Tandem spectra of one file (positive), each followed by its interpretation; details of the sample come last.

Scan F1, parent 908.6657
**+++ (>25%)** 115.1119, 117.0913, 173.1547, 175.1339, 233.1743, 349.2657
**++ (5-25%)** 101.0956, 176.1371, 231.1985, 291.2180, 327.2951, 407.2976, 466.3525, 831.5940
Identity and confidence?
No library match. No confident formula. Eluted at 8.0 min.

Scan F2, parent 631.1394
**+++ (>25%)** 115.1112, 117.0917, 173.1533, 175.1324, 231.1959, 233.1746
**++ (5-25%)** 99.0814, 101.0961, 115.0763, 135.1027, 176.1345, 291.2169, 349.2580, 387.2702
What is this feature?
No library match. No confident formula. Eluted at 9.0 min.

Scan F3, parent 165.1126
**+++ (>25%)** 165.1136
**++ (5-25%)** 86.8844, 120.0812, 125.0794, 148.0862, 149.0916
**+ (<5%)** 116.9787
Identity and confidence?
Tentative composition C8H13N4+. A better scan would help confirm this. Eluted at 10.0 min.

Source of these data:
Species: Homo sapiens
Instrument: maXis
Preparation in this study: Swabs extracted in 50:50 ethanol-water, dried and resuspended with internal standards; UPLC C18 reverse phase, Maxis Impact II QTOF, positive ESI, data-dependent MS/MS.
Time: Week 8
Clinical group: healthy
Method: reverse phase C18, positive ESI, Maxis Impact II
Material: skin swab, chest
Project: Lululemon clothes study
Tags: clothes, beauty
